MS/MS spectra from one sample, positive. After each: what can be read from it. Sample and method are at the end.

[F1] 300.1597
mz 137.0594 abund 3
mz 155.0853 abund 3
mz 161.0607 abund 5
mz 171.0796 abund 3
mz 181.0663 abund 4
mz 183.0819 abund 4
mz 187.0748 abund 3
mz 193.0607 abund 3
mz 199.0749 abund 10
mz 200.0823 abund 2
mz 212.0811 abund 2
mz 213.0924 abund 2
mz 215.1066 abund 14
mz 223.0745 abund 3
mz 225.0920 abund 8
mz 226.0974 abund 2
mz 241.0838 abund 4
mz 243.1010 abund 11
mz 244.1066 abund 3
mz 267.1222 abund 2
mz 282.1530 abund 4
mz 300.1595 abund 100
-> Best ion formula, uncertain: C18H22NO3+. The call may need more than this one scan. Observed at 1.2 min.

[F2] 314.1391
mz 105.0350 abund 7
mz 149.0600 abund 12 = C9H9O2+
mz 195.0807 abund 6 = C14H11O+
mz 201.0046 abund 4
mz 223.1006 abund 4
mz 227.0667 abund 5
mz 237.1152 abund 4
mz 239.0943 abund 30 = C15H13NO2+•
mz 240.0852 abund 5
mz 252.1054 abund 5
mz 253.1112 abund 7
mz 254.1177 abund 100 = C16H16NO2+ (loss of C2H4O2)
mz 255.1197 abund 19
mz 264.1013 abund 10
mz 266.0791 abund 4
mz 268.1336 abund 12 = C17H18NO2+ (loss of CH2O2)
mz 280.0961 abund 6
mz 281.1053 abund 24 = C17H15NO3+•
mz 296.0744 abund 5
mz 296.1278 abund 67
mz 297.1316 abund 16
mz 314.1426 abund 6 = C18H20NO4+ precursor
-> Tentatively 14-Hydroxycodeinone, COc1ccc2c3c1OC1C(=O)C=CC4(O)C(C2)N(C)CCC314 or a related isomer (C18H19NO4, [M+H]+). Class: Morphinans. Observed at 2.2 min.
Possible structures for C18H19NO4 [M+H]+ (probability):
14-Hydroxycodeinone, COc1ccc2c3c1OC1C(=O)C=CC4(O)C(C2)N(C)CCC314 0.33
COc1ccc2c3c1OC1C(=O)CCC4(O)C5N(C)C5(C2)CC314 0.10
COc1ccc2c3c1OC1C(=O)CCC4(O)C(C2)C(=N)CCC314 0.07
not listed 0.50

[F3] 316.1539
mz 105.0327 abund 8
mz 115.0542 abund 7 = C9H7+
mz 137.0601 abund 46 = C8H9O2+
mz 138.0628 abund 3
mz 143.0485 abund 20 = C10H7O+
mz 144.0552 abund 5
mz 149.0587 abund 23
mz 151.0762 abund 11 = C9H11O2+
mz 161.0606 abund 23 = C10H9O2+
mz 162.0622 abund 3
mz 178.0867 abund 100 = C10H12NO2+
mz 179.0890 abund 14
mz 235.0771 abund 5
mz 254.1179 abund 3
mz 285.1094 abund 10
mz 296.1292 abund 3
mz 316.1544 abund 22 = C18H22NO4+ precursor
-> Tentatively Norreticuline, COc1ccc(CC2NCCc3cc(OC)c(O)cc32)cc1O or a related isomer (C18H21NO4, [M+H]+). Class: Isoquinolines and derivatives. Observed at 2.8 min.
Possible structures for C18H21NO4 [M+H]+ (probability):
Norreticuline, COc1ccc(CC2NCCc3cc(OC)c(O)cc32)cc1O 0.34
COc1ccc(CC2CNCc3c2ccc(OC)c3O)cc1O 0.04
nororientaline, COc1cc(CC2NCCc3cc(OC)c(O)cc32)ccc1O 0.04
Norprotosinomenine, COc1ccc(CC2NCCc3cc(O)c(OC)cc32)cc1O 0.04
not listed 0.54

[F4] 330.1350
mz 149.0606 abund 7 = C9H9O2+
mz 178.0886 abund 7
mz 179.0944 abund 8 = C10H13NO2+•
mz 197.0573 abund 7
mz 199.0783 abund 7
mz 213.0558 abund 6 = C13H9O3+
mz 223.0744 abund 7
mz 225.0537 abund 5
mz 228.0829 abund 6
mz 229.1086 abund 20
mz 230.1171 abund 9
mz 241.0497 abund 8 = C14H9O4+ (loss of C4H11NO)
mz 242.1176 abund 18 = C15H16NO2+ (loss of C3H4O3)
mz 256.0703 abund 12
mz 268.0760 abund 4
mz 270.0876 abund 7
mz 284.1289 abund 7 = C17H18NO3+ (loss of CH2O2)
mz 285.1378 abund 5
mz 312.1236 abund 22 = C18H18NO4+ (loss of H2O)
mz 313.1320 abund 46 = C18H19NO4+•
mz 314.1348 abund 15
mz 330.1334 abund 100 = C18H20NO5+ precursor
-> Best ion formula, uncertain: C18H20NO5+. Observed at 2.9 min.
Possible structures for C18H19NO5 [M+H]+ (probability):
COC1=CC23CCC[N+]2([O-])CCc2cc4c(cc2C3C1=O)OCO4 (in silico) 0.11
CN1CCC23CCC(=O)C4(O)OC(CC142)c1cc2c(cc13)OCO2 0.04
COc1ccc2c3c1OC1C(=O)C=CC4(O)C(C2)[N+](C)([O-])CCC314 (in silico) 0.03
not listed 0.82

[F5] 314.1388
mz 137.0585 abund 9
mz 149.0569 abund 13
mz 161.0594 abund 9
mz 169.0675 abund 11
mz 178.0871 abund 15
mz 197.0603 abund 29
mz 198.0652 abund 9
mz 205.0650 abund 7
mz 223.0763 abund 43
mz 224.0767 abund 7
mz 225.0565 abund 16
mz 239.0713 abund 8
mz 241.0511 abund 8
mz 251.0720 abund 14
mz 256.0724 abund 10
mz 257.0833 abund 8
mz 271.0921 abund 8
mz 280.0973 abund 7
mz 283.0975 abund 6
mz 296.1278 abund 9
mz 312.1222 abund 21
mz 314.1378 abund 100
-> Best ion formula, uncertain: C18H20NO4+. Observed at 2.9 min.

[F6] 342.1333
mz 107.0497 abund 6 = C7H7O+
mz 137.0600 abund 4 = C8H9O2+
mz 149.0586 abund 10
mz 165.0544 abund 16 = C9H9O3+
mz 166.0578 abund 5
mz 176.0714 abund 60 = C10H10NO2+
mz 177.0791 abund 44 = C10H11NO2+•
mz 194.0795 abund 11
mz 211.0769 abund 6 = C14H11O2+
mz 235.0757 abund 16 = C16H11O2+
mz 237.0900 abund 8
mz 253.0856 abund 7 = C16H13O3+ (loss of C3H7NO2)
mz 255.0656 abund 12 = C15H11O4+ (loss of C4H9NO)
mz 255.1024 abund 5 = C16H15O3+ (loss of C3H5NO2)
mz 263.0701 abund 19 = C17H11O3+ (loss of C2H9NO2)
mz 264.0753 abund 5
mz 265.0880 abund 5
mz 283.0925 abund 9
mz 311.0918 abund 11 = C18H15O5+ (loss of CH5N)
mz 324.1223 abund 15
mz 328.1545 abund 31
mz 342.1343 abund 100 = C19H20NO5+ precursor
-> Tentatively CN1CCc2cc(O)c(O)cc2C(=O)Cc2ccc3c(c2C1)OCO3 or a related isomer (C19H19NO5, [M+H]+). Observed at 3.1 min.
Possible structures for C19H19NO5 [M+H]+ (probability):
CN1CCc2cc(O)c(O)cc2C(=O)Cc2ccc3c(c2C1)OCO3 0.38
CN1CCc2cc3c(cc2C(=O)Cc2ccc(O)c(O)c2C1)OCO3 0.06
not listed 0.56

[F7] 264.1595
mz 107.0774 abund 4
mz 120.0816 abund 8 = C8H10N+
mz 121.0885 abund 4
mz 130.0670 abund 4
mz 134.0962 abund 7 = C9H12N+
mz 149.0828 abund 4
mz 218.1535 abund 8 = C14H20NO+ (loss of CH2O2)
mz 246.1494 abund 44 = C15H20NO2+ (loss of H2O)
mz 247.1512 abund 9
mz 264.1589 abund 100 = C15H22NO3+ precursor
-> Likely formula C15H21NO3 ([M+H]+, ion C15H22NO3+). Observed at 3.3 min.

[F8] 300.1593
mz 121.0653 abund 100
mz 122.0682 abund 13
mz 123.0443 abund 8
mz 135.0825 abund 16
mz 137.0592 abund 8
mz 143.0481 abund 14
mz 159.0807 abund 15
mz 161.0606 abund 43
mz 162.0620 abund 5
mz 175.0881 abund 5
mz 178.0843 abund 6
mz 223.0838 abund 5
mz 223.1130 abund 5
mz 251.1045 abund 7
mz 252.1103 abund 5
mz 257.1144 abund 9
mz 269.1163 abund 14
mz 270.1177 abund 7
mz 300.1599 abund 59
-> Ranked ion formulas (unconfirmed): C18H22NO3+, score 0.86. If right, neutral C18H21NO3, [M+H]+. Under C18H22NO3+: fragment formulas: 223.1130 C16H15O+, 161.0606 C10H9O2+, 159.0807 C11H11O+, 137.0592 C8H9O2+, 123.0443 C7H7O2+, 121.0653 C8H9O+. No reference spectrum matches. Observed at 3.4 min.

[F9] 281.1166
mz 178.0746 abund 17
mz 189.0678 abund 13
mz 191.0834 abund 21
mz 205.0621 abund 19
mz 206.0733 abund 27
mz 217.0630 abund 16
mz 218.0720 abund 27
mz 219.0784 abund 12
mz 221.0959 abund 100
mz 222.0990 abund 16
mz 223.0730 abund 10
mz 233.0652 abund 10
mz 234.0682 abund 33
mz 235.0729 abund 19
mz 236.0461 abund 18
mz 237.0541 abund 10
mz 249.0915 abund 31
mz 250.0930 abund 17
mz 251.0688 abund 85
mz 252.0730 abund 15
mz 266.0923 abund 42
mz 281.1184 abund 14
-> Mass differences fit CH4O to 249.0915, C2H4O2 to 221.0959. No formula scored well. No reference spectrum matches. Observed at 3.7 min.

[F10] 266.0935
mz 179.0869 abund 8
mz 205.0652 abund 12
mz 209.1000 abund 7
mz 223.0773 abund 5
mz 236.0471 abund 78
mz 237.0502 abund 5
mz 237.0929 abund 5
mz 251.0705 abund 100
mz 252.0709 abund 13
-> Ranked ion formulas (unconfirmed): C13H17NO3P+, score 0.09. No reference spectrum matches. Observed at 3.8 min.

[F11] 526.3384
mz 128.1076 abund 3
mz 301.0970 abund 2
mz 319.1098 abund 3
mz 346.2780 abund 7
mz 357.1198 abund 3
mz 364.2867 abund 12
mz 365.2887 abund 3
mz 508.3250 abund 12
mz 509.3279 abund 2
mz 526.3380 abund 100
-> Mass differences fit C6H10O5 to 364.2867. Low-mass fragments fit 128.1076 C7H14NO+. No formula scored well. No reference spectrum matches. Observed at 4.2 min.

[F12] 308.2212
mz 107.0726 abund 2
mz 118.0666 abund 1
mz 122.0603 abund 1
mz 123.0686 abund 8 = C7H9NO+•
mz 132.0825 abund 1
mz 133.0848 abund 1
mz 136.0760 abund 4 = C8H10NO+
mz 137.0819 abund 2
mz 150.0916 abund 4 = C9H12NO+
mz 160.1111 abund 2
mz 162.1270 abund 8
mz 176.1440 abund 1
mz 179.1311 abund 2
mz 246.0915 abund 2
mz 247.0946 abund 1
mz 264.1032 abund 1
mz 272.2009 abund 8 = C18H26NO+ (loss of 2 H2O)
mz 273.2018 abund 1
mz 279.1264 abund 2
mz 290.2115 abund 40 = C18H28NO2+ (loss of H2O)
mz 291.2149 abund 8
mz 308.2224 abund 100 = C18H30NO3+ precursor
-> Likely formula C18H29NO3 ([M+H]+, ion C18H30NO3+). This scan alone may not settle the call. Observed at 4.3 min.

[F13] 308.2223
mz 107.0744 abund 5
mz 118.0654 abund 3 = C8H8N+
mz 123.0677 abund 5 = C7H9NO+•
mz 132.0806 abund 2 = C9H10N+
mz 134.0956 abund 4
mz 136.0756 abund 5 = C8H10NO+
mz 137.0853 abund 2
mz 146.0980 abund 4
mz 148.1077 abund 2
mz 150.0915 abund 6 = C9H12NO+
mz 150.1248 abund 2
mz 162.1267 abund 6
mz 179.1317 abund 2
mz 246.0934 abund 3
mz 272.2015 abund 6 = C18H26NO+ (loss of 2 H2O)
mz 273.2079 abund 2
mz 279.1223 abund 2
mz 288.1964 abund 6
mz 290.2116 abund 41 = C18H28NO2+ (loss of H2O)
mz 291.2145 abund 10
mz 306.2075 abund 9
mz 308.2218 abund 100 = C18H30NO3+ precursor
-> Likely formula C18H29NO3 ([M+H]+, ion C18H30NO3+). Observed at 4.3 min.

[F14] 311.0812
mz 92.0505 abund 16 = C6H6N+ (piece *c1ccc(N)cc1)
mz 108.0446 abund 36 = C6H6NO+
mz 110.0599 abund 4
mz 125.0579 abund 3
mz 127.0501 abund 6 = C5H7N2O2+
mz 141.0522 abund 4
mz 154.0616 abund 12 = C6H8N3O2+ (piece *Nc1cc(OC)nc(OC)n1)
mz 155.0698 abund 8 = C8H11O3+
mz 156.0119 abund 37 = C6H6NO2S+ (piece *S(=O)(=O)c1ccc(N)cc1)
mz 156.0770 abund 100 = C6H10N3O2+ (piece *Nc1cc(OC)nc(OC)n1)
mz 157.0159 abund 2
mz 157.0796 abund 8
mz 173.0588 abund 9
mz 218.0226 abund 6 = C6H8N3O4S+ (piece *S(=O)(=O)Nc1cc(OC)nc(OC)n1)
mz 230.0803 abund 5
mz 245.1039 abund 13 = C12H13N4O2+ (loss of H2O2S)
mz 272.2009 abund 2
mz 273.2053 abund 5
mz 291.2144 abund 5
mz 308.2248 abund 2
mz 309.2256 abund 7
mz 311.0817 abund 19 = C12H15N4O4S+ precursor
-> [M+H]+ of C12H14N4O4S, probably Sulfadimethoxine, COc1cc(NS(=O)(=O)c2ccc(N)cc2)nc(OC)n1. Class: Benzene and substituted derivatives. Observed at 4.4 min.
Possible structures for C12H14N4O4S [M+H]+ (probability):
Sulfadimethoxine, COc1cc(NS(=O)(=O)c2ccc(N)cc2)nc(OC)n1 0.78
sulphamoprine, COc1cc(OC)nc(NS(=O)(=O)c2ccc(N)cc2)n1 0.09
Sulfadoxine, COc1ncnc(NS(=O)(=O)c2ccc(N)cc2)c1OC 0.05
not listed 0.08

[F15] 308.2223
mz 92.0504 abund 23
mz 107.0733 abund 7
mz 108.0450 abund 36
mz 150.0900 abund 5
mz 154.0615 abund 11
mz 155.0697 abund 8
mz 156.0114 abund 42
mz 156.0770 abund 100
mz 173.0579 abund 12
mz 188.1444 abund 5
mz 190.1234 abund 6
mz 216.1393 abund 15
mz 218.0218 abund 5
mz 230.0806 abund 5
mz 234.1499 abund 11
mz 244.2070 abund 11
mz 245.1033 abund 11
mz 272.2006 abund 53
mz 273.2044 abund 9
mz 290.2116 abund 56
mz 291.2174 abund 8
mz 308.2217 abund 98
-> Likely formula C18H29NO3 ([M+H]+, ion C18H30NO3+). Observed at 4.4 min.

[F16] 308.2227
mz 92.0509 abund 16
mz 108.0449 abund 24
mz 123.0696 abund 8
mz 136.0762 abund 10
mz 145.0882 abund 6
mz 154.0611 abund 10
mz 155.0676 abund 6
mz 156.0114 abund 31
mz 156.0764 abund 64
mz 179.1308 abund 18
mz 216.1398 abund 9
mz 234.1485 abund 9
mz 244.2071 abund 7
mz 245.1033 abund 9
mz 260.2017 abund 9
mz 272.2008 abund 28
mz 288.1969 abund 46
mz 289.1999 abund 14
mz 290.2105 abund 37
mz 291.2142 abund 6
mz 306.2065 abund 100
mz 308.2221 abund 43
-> Best ion formula, uncertain: C18H30NO3+. Observed at 4.4 min.

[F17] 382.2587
mz 179.1284 abund 3 = C8H19O4+
mz 262.2161 abund 8
mz 263.2191 abund 2
mz 268.1868 abund 2
mz 290.2121 abund 72 = C18H28NO2+ (loss of C3H8O3)
mz 291.2160 abund 18
mz 308.2212 abund 16
mz 309.2277 abund 3
mz 364.2510 abund 3
mz 382.2598 abund 100 = C21H36NO5+ precursor
-> Likely formula C21H35NO5 ([M+H]+, ion C21H36NO5+). Observed at 4.6 min.

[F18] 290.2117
mz 95.0867 abund 2 = C7H11+
mz 118.0649 abund 8 = C8H8N+
mz 119.0741 abund 2 = C8H9N+•
mz 120.0799 abund 2
mz 132.0816 abund 9 = C9H10N+
mz 133.0874 abund 5
mz 139.0042 abund 2
mz 146.0974 abund 23 = C10H12N+
mz 160.1144 abund 6
mz 162.1305 abund 2
mz 174.1295 abund 3
mz 188.1451 abund 6
mz 271.0854 abund 2
mz 272.2027 abund 5
mz 273.2030 abund 3
mz 274.2200 abund 3
mz 290.2116 abund 100 = C18H28NO2+ precursor
-> Best ion formula, uncertain: C18H28NO2+. This ion alone may not settle the call. Observed at 4.8 min.

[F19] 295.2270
mz 79.0559 abund 17
mz 81.0699 abund 20 = C6H9+
mz 91.0561 abund 20
mz 93.0709 abund 35 = C7H9+
mz 95.0861 abund 41 = C7H11+
mz 97.1021 abund 26 = C7H13+
mz 105.0706 abund 27 = C8H9+
mz 107.0866 abund 43 = C8H11+
mz 109.0655 abund 18 = C7H9O+
mz 109.1007 abund 27 = C8H13+
mz 119.0858 abund 43 = C9H11+
mz 121.1015 abund 28 = C9H13+
mz 125.0961 abund 37 = C8H13O+
mz 133.1010 abund 40 = C10H13+
mz 137.0962 abund 18 = C9H13O+
mz 145.1028 abund 20
mz 147.1155 abund 38
mz 151.1116 abund 100 = C10H15O+
mz 161.1320 abund 25 = C12H17+
mz 163.1111 abund 23
mz 165.1261 abund 29
mz 277.2148 abund 62
-> Likely formula C18H30O3 ([M+H]+, ion C18H31O3+). Observed at 5.2 min.
Possible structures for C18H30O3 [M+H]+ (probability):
OPC-8, CCC=CCC1C(=O)CCC1CCCCCCCC(=O)O 0.09
not listed 0.91

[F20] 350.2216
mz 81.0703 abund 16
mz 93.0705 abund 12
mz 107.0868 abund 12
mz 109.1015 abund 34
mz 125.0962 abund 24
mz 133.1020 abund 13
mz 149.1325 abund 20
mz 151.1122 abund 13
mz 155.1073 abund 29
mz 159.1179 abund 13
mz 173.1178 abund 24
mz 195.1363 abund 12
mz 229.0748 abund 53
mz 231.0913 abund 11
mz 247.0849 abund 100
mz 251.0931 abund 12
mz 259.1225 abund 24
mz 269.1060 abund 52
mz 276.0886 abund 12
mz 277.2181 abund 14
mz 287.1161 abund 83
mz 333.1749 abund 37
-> Low-mass fragments fit 173.1178 C9H17O3+, 155.1073 C9H15O2+, 151.1122 C10H15O+, 149.1325 C11H17+, 133.1020 C10H13+, 125.0962 C8H13O+, 109.1015 C8H13+, 93.0705 C7H9+, 81.0703 C6H9+. No formula scored well. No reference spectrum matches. Observed at 5.2 min.

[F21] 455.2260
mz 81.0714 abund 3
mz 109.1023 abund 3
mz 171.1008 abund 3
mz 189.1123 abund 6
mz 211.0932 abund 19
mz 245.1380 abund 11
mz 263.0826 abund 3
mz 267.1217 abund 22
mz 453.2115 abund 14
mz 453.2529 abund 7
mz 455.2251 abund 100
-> Best ion formula, uncertain: C21H36NaO9+. Observed at 5.3 min.

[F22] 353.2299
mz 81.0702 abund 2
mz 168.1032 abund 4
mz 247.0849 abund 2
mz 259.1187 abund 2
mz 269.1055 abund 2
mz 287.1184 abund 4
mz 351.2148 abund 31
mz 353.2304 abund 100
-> Likely formula C18H34O5 ([M+Na]+, ion C18H34NaO5+). Observed at 5.5 min.

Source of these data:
Source given for the study: food metagenome
Acquired on: maXis
Study design: Global FoodOmics survey of grain, nut, seed and legume foods, each extracted with ethanol and profiled by untargeted LC-MS/MS. The runs compare food types; no intervention is applied.
Preparation in this study: Standard ethanol extraction; C18 reversed-phase UHPLC; Bruker maXis Impact QTOF, positive polarity LC-MS/MS.
Material: poppy seed
Extract: ethanol
Method: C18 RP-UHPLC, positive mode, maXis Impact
Study: GFOP - Food - Plate11 grain nut
Keywords: Global FoodOmics, GFOP, food, grain, nut, metabolome
